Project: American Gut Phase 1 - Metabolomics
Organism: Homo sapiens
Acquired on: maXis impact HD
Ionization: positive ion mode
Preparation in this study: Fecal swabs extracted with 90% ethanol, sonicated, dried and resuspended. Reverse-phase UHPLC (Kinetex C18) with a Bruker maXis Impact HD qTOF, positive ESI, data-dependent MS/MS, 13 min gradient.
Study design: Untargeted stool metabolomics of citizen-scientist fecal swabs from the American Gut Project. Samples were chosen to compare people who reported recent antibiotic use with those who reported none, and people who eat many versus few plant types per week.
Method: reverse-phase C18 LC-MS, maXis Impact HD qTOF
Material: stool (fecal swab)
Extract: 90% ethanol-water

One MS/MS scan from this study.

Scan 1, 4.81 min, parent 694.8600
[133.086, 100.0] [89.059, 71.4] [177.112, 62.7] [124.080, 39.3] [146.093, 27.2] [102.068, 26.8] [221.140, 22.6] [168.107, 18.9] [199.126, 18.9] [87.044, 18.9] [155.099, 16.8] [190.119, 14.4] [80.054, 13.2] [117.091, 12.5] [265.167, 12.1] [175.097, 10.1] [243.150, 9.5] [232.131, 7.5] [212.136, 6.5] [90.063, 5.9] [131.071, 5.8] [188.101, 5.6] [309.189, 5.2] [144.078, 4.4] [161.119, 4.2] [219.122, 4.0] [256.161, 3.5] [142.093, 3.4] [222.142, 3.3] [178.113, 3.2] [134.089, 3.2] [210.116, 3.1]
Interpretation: Fragments with one fitting formula: 131.071 C6H11O3+, 89.059 C4H9O2+, 87.044 C4H7O2+. Commonly read as 89.059 (polyethylene glycol unit), though other structures fit. No formula scored well. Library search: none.
